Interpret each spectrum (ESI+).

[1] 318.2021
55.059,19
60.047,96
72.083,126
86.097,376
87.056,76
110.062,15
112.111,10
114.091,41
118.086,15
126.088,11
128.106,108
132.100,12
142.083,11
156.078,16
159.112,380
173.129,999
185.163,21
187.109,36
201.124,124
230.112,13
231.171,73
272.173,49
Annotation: Tentatively Ser-Val-Leu, CC(C)CC(NC(=O)C(NC(=O)C(N)CO)C(C)C)C(=O)O or a related isomer (C14H27N3O5, [M+H]+). Class: Carboxylic acids and derivatives. Estimated probability 0.52. It comes off at 353 s.
Peak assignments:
86.097: C5H12N+
87.056: C3H7N2O+
114.091: C6H12NO+
128.106: C7H14NO+
173.129: C8H17N2O2+
201.124: C9H17N2O3+
231.171: C11H23N2O3+ loss of C3H5NO2
Possible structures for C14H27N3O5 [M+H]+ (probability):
Ser-Val-Ile, CCC(C)C(NC(=O)C(NC(=O)C(N)CO)C(C)C)C(=O)O 20%
Ser-Val-Leu, CC(C)CC(NC(=O)C(NC(=O)C(N)CO)C(C)C)C(=O)O 15%
Ser-Leu-Val, CC(C)CC(NC(=O)C(N)CO)C(=O)NC(C(=O)O)C(C)C 7%
something else 58%

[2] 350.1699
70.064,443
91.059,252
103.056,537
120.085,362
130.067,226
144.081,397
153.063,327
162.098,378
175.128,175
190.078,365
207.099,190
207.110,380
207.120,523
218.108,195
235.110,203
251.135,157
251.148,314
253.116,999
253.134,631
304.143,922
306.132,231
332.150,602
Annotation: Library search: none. Formula: undetermined. By mass alone: 144.081 C10H10N+, 103.056 C8H7+, 70.064 C4H8N+. Possible markers: 70.064 (proline immonium). It comes off at 355 s.

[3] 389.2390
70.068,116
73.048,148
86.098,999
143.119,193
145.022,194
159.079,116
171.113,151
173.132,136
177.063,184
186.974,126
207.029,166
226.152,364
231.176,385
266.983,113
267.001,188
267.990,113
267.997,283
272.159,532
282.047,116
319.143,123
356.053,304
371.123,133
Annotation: Ion formula probably C17H33N4O6+. It comes off at 355 s.

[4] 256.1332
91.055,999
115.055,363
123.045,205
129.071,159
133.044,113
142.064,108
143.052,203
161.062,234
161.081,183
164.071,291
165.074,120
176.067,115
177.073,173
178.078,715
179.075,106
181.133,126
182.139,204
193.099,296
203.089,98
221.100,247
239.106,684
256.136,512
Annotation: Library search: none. Ranked ion formulas (unconfirmed): C16H18NO2+ 0.94. The first would be C16H17NO2 as [M+H]+. Under C16H18NO2+: assigned ions: 239.106 C16H15O2+, 164.071 C9H10NO2+, 142.064 C10H8N+, 129.071 C10H9+, 123.045 C7H7O2+, 115.055 C9H7+, 91.055 C7H7+. Neutral losses: NH3 to 239.106. It comes off at 356 s.

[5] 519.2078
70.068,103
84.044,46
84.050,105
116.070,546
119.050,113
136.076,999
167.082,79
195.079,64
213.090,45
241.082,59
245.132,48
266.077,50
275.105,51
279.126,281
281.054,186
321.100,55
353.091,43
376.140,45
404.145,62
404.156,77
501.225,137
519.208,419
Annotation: Likely formula C24H30N4O9 ([M+H]+, ion C24H31N4O9+). Estimated probability 0.89. It comes off at 356 s.
Peak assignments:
84.044: C4H6NO+
116.070: C5H10NO2+
119.050: C8H7O+
136.076: C8H10NO+
167.082: C8H11N2O2+
213.090: C14H13O2+
241.082: C10H13N2O5+
245.132: C19H17+
266.077: C11H12N3O5+
376.140: C19H22NO7+
404.145: C19H22N3O7+
519.208: C24H31N4O9+ (precursor)
Possible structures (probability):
O=C(O)CCC(NC(=O)C1CCC(=O)N1)C(=O)NC(Cc1ccc(O)cc1)C(=O)N1CCCC1C(=O)O as [M+H]+ (in silico) 9%
NC(CCC(=O)O)C(=O)NC(CCC(=O)O)C(=O)NC(Cc1ccc(O)cc1)C(=O)N1CCCC1C(=O)O as [M+H-H2O]+ (in silico) 3%
something else 88%

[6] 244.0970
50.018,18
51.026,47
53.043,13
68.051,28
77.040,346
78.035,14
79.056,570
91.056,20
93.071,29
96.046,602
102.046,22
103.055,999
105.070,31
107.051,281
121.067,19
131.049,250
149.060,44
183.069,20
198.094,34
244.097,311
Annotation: Likely formula C14H13NO3 ([M+H]+, ion C14H14NO3+). A better scan would help confirm this. Estimated probability 0.81. It comes off at 357 s.
Peak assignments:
96.046: C5H6NO+
103.055: C8H7+
131.049: C9H7O+
149.060: C9H9O2+ loss of C5H5NO
244.097: C14H14NO3+ (precursor)

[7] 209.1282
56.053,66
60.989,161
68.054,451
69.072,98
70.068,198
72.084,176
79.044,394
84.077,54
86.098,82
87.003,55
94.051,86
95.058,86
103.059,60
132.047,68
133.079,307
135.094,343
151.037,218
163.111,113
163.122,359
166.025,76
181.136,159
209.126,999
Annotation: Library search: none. Formula: undetermined. Neutral losses: CH2O2 to 163.122. It comes off at 358 s.

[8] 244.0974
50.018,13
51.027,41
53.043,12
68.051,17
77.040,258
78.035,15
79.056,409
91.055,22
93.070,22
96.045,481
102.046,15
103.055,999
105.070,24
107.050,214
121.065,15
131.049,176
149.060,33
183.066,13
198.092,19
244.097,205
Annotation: Likely formula C14H13NO3 ([M+H]+, ion C14H14NO3+). Estimated probability 0.87. It comes off at 358 s.
Peak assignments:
96.045: C5H6NO+
103.055: C8H7+
107.050: C7H7O+
131.049: C9H7O+
244.097: C14H14NO3+ (precursor)

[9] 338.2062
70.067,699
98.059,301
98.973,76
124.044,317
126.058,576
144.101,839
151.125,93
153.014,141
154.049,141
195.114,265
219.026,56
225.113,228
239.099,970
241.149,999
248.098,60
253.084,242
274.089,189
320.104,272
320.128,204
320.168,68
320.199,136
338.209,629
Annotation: Ion formula C17H28N3O4+; adduct and structure open. A better scan would help confirm this. It comes off at 359 s.

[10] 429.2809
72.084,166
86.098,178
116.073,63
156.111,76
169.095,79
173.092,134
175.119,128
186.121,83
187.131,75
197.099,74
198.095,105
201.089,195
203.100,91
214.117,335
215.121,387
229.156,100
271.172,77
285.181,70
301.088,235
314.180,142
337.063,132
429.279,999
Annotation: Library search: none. Formula: undetermined. It comes off at 361 s.

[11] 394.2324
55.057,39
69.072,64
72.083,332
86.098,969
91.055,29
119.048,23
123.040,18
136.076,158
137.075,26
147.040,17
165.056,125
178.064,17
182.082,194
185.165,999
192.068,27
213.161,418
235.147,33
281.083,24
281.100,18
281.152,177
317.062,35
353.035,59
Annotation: Tentatively Leu-Val-Tyr, CC(C)CC(N)C(=O)NC(C(=O)NC(Cc1ccc(O)cc1)C(=O)O)C(C)C or a related isomer (C20H31N3O5, [M+H]+). Estimated probability 0.52. It comes off at 362 s.
Peak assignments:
136.076: C8H10NO+
182.082: C9H12NO3+
185.165: C10H21N2O+
213.161: C11H21N2O2+
Possible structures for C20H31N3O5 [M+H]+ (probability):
Leu-Val-Tyr, CC(C)CC(N)C(=O)NC(C(=O)NC(Cc1ccc(O)cc1)C(=O)O)C(C)C 41%
Ile-Val-Tyr, CCC(C)C(N)C(=O)NC(C(=O)NC(Cc1ccc(O)cc1)C(=O)O)C(C)C 12%
something else 47%

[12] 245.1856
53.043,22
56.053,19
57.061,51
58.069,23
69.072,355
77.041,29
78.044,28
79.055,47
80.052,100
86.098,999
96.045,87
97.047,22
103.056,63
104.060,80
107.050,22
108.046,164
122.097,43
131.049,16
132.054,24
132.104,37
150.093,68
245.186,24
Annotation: Ion formula probably C12H25N2O3+. May be an in-source fragment. Much of the strong signal is not assigned to this ion. It comes off at 363 s.

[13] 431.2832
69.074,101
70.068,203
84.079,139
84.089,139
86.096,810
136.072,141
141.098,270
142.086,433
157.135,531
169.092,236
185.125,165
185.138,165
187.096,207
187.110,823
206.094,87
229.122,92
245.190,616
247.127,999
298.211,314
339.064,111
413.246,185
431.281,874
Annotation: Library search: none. Formula: undetermined. By mass alone: 157.135 C8H17N2O+, 86.096 C5H12N+. Possible markers: 86.096 (leucine or isoleucine immonium). It comes off at 363 s.

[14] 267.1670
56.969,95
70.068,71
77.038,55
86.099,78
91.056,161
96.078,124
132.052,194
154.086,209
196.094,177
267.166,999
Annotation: Ion formula probably C12H24N2NaO3+. Estimated probability 0.63. It comes off at 364 s.
Peak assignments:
77.038: C6H5+
96.078: C4H11NNa+
154.086: C8H12NO2+
196.094: C8H15NNaO3+ loss of C4H9N
267.166: C12H24N2NaO3+ (precursor)
Possible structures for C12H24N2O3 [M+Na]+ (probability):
Leucylleucine, CC(C)CC(N)C(=O)NC(CC(C)C)C(=O)O 47%
something else 53%

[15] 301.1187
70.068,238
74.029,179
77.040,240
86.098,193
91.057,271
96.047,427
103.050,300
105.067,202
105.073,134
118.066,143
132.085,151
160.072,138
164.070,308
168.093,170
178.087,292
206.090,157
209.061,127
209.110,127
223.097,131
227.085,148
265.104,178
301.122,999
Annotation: Ion formula probably C16H17N2O4+. A better scan would help confirm this. It comes off at 364 s.

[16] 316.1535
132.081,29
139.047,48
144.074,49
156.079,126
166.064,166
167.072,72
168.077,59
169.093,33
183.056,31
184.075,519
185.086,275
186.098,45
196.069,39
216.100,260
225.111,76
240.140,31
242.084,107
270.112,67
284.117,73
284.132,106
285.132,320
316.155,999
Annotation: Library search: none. Formula: undetermined. Neutral losses: C2H6O to 270.112. By mass alone: 132.081 C9H10N+. It comes off at 364 s.

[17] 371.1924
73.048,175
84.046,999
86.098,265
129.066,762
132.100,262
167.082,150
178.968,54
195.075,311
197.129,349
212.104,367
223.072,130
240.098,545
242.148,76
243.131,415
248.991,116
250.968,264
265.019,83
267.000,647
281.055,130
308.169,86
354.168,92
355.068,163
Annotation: Likely formula C16H26N4O6 ([M+H]+, ion C16H27N4O6+). Estimated probability 0.91. It comes off at 364 s.
Peak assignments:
129.066: C5H9N2O2+
167.082: C8H11N2O2+
195.075: C9H11N2O3+
197.129: C10H17N2O2+
212.104: C9H14N3O3+
223.072: C10H11N2O4+
240.098: C10H14N3O4+
243.131: C6H19N4O6+
354.168: C16H24N3O6+ loss of NH3

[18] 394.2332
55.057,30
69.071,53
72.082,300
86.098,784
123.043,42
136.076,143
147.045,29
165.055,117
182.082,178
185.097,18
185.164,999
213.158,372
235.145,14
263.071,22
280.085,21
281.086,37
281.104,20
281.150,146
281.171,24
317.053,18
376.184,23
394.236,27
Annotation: Tentatively Leu-Val-Tyr, CC(C)CC(N)C(=O)NC(C(=O)NC(Cc1ccc(O)cc1)C(=O)O)C(C)C or a related isomer (C20H31N3O5, [M+H]+). Class: Polypeptides. Estimated probability 0.52. It comes off at 364 s.
Peak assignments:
69.071: C5H9+
72.082: C4H10N+
123.043: C7H7O2+
136.076: C8H10NO+
165.055: C9H9O3+
182.082: C9H12NO3+
185.164: C10H21N2O+
213.158: C11H21N2O2+
281.150: C14H21N2O4+
394.236: C20H32N3O5+ (precursor)
Possible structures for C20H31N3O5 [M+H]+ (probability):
Leu-Val-Tyr, CC(C)CC(N)C(=O)NC(C(=O)NC(Cc1ccc(O)cc1)C(=O)O)C(C)C 41%
Ile-Val-Tyr, CCC(C)C(N)C(=O)NC(C(=O)NC(Cc1ccc(O)cc1)C(=O)O)C(C)C 12%
something else 47%

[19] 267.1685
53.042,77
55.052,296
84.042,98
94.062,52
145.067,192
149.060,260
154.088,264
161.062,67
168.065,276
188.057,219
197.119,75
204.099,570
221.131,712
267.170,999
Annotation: Ion formula C12H24N2NaO3+; adduct and structure open. Another ion of the same compound would help confirm this. It comes off at 366 s.

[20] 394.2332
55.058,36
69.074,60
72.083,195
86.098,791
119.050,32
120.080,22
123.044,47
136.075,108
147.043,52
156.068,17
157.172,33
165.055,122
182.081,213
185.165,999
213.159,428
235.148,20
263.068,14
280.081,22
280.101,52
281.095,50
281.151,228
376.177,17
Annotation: Tentatively Leu-Val-Tyr, CC(C)CC(N)C(=O)NC(C(=O)NC(Cc1ccc(O)cc1)C(=O)O)C(C)C or a related isomer (C20H31N3O5, [M+H]+). Class: Polypeptides. Estimated probability 0.52. It comes off at 366 s.
Peak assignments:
86.098: C5H12N+
123.044: C7H7O2+
136.075: C8H10NO+
165.055: C9H9O3+
182.081: C9H12NO3+
185.165: C10H21N2O+
213.159: C11H21N2O2+
281.151: C14H21N2O4+
Possible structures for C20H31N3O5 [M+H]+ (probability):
Leu-Val-Tyr, CC(C)CC(N)C(=O)NC(C(=O)NC(Cc1ccc(O)cc1)C(=O)O)C(C)C 41%
Ile-Val-Tyr, CCC(C)C(N)C(=O)NC(C(=O)NC(Cc1ccc(O)cc1)C(=O)O)C(C)C 12%
something else 47%

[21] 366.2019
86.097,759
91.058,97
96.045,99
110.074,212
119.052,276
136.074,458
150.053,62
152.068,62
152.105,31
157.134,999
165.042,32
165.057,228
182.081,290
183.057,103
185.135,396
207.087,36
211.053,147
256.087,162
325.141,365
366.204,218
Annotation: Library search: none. Formula: undetermined. By mass alone: 96.045 C5H6NO+, 86.097 C5H12N+. Possible markers: 86.097 (leucine or isoleucine immonium). It comes off at 367 s.

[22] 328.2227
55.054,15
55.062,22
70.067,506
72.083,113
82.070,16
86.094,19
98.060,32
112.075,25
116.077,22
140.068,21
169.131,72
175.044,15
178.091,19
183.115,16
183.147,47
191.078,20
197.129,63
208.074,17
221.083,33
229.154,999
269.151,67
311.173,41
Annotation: Ion formula probably C16H30N3O4+. The call may need more than this one scan. Estimated probability 0.56. It comes off at 368 s.
Peak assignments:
197.129: C10H17N2O2+
229.154: C11H21N2O3+ loss of C5H9NO
269.151: C13H21N2O4+ loss of C3H9N

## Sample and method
Source given for the study: vinegar
Acquired on: Agilent 5977B,  TripleTOF5600
Material: commercial vinegar
Project: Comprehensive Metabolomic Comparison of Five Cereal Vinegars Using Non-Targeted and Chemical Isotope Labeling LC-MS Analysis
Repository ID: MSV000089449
